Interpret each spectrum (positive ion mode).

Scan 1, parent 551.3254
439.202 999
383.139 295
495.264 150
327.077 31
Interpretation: Tentatively bis(2,4-ditert-butylphenyl) phenyl phosphate, CC(C)(C)c1ccc(OP(=O)(Oc2ccccc2)Oc2ccc(C(C)(C)C)cc2C(C)(C)C)c(C(C)(C)C)c1 (C34H47O4P, [M+H]+). Class: Organic phosphoric acids and derivatives. Retention time: 2738 s.
Peak assignments: 383.139 C22H24O4P+; 439.202 C26H32O4P+; 495.264 C30H40O4P+
Candidates for C34H47O4P [M+H]+, with the chance of each: bis(2,4-ditert-butylphenyl) phenyl phosphate, CC(C)(C)c1ccc(OP(=O)(Oc2ccccc2)Oc2ccc(C(C)(C)C)cc2C(C)(C)C)c(C(C)(C)C)c1 (55%); not listed (45%)

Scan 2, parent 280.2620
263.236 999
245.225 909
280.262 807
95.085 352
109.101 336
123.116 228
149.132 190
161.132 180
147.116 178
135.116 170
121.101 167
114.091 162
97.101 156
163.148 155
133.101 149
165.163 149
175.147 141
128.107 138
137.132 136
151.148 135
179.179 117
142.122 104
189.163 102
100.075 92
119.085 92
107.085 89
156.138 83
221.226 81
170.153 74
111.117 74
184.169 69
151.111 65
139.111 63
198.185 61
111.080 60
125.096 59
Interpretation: Ion C18H34NO+, likely [M+H]+ of C18H33NO; structure open. Retention time: 2723 s.
Peak assignments: 95.085 C7H11+; 97.101 C7H13+; 100.075 C5H10NO+; 107.085 C8H11+; 109.101 C8H13+; 111.080 C7H11O+; 111.117 C8H15+; 114.091 C6H12NO+; 119.085 C9H11+; 121.101 C9H13+; 123.116 C9H15+; 125.096 C8H13O+; 128.107 C7H14NO+; 133.101 C10H13+; 135.116 C10H15+; 137.132 C10H17+; 139.111 C9H15O+; 142.122 C8H16NO+; 147.116 C11H15+; 149.132 C11H17+; 151.111 C10H15O+; 151.148 C11H19+; 156.138 C9H18NO+; 163.148 C12H19+; 165.163 C12H21+; 170.153 C10H20NO+; 179.179 C13H23+; 184.169 C11H22NO+; 198.185 C12H24NO+; 221.226 C16H29+; 245.225 C18H29+; 263.236 C18H31O+; 280.262 C18H34NO+ precursor

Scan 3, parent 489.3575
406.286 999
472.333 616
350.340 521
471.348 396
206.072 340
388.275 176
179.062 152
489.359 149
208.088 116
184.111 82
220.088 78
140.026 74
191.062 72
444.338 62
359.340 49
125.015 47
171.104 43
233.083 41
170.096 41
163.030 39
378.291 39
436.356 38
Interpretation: Neutral losses: NH3 to 472.333, H2O to 471.348. Tentative formulas, best first: C30H50ClN2O+, score 0.22. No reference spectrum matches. Retention time: 2729 s.

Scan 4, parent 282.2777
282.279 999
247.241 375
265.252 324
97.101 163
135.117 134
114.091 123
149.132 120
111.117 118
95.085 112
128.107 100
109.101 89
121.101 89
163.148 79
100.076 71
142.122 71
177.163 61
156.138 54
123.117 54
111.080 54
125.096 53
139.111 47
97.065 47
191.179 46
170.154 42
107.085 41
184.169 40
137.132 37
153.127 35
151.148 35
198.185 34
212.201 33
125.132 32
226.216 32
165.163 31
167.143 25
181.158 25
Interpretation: A weak lead: FA 18:1 amide, C18H35NO, [M+H]+. Retention time: 2732 s.
Peak assignments: 95.085 C7H11+; 97.065 C6H9O+; 97.101 C7H13+; 100.076 C5H10NO+; 107.085 C8H11+; 109.101 C8H13+; 111.080 C7H11O+; 111.117 C8H15+; 114.091 C6H12NO+; 121.101 C9H13+; 123.117 C9H15+; 125.096 C8H13O+; 125.132 C9H17+; 128.107 C7H14NO+; 135.117 C10H15+; 137.132 C10H17+; 139.111 C9H15O+; 142.122 C8H16NO+; 149.132 C11H17+; 151.148 C11H19+; 153.127 C10H17O+; 156.138 C9H18NO+; 165.163 C12H21+; 167.143 C11H19O+; 170.154 C10H20NO+; 181.158 C12H21O+; 184.169 C11H22NO+; 198.185 C12H24NO+; 212.201 C13H26NO+; 226.216 C14H28NO+; 247.241 C18H31+; 265.252 C18H33O+; 282.279 C18H36NO+ precursor

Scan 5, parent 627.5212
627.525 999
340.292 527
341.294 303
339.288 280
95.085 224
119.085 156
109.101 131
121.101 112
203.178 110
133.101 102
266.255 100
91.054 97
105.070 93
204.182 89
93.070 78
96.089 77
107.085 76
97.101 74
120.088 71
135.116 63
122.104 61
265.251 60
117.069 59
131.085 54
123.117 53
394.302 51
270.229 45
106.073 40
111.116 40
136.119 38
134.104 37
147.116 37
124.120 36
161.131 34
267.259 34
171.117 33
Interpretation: Fragments with one fitting formula: 171.117 C13H15+, 147.116 C11H15+, 135.116 C10H15+, 133.101 C10H13+, 131.085 C10H11+, 123.117 C9H15+, 121.101 C9H13+, 119.085 C9H11+, 117.069 C9H9+, 111.116 C8H15+, 109.101 C8H13+, 107.085 C8H11+, 105.070 C8H9+, 97.101 C7H13+, 95.085 C7H11+, 93.070 C7H9+, 91.054 C7H7+. Commonly read as 91.054 (benzyl or tropylium), though other structures fit. No confident formula. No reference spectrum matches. Retention time: 2709 s.

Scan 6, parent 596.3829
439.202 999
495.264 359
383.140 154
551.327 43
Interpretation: Tentative formulas, best first: C36H55NO4P+, score 0.22. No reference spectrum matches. Retention time: 2739 s.

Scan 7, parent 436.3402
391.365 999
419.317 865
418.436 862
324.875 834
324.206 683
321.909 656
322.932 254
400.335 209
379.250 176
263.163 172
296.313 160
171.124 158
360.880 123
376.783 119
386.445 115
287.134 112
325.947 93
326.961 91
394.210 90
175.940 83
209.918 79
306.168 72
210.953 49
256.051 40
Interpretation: Ion formula probably C26H46NO4+. This scan alone may not settle the call. Retention time: 2748 s.

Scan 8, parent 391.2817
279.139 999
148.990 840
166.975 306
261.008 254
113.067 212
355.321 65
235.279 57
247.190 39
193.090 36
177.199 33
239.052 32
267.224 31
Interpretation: Ion formula probably C24H39O4+. This scan alone may not settle the call. Some main peaks are unassigned, so the spectrum may be mixed. Retention time: 2729 s.

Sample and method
Sample origin: Mus musculus
Acquired on: LTQ Orbitrap Velos
Time: 1 days
Extract: MPLEx chloroform/methanol, lipid phase
Strain: C57BL/6J
Treatment: West Nile virus E218A mutant
Method: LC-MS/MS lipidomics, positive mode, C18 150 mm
Material: brain cortex
Project: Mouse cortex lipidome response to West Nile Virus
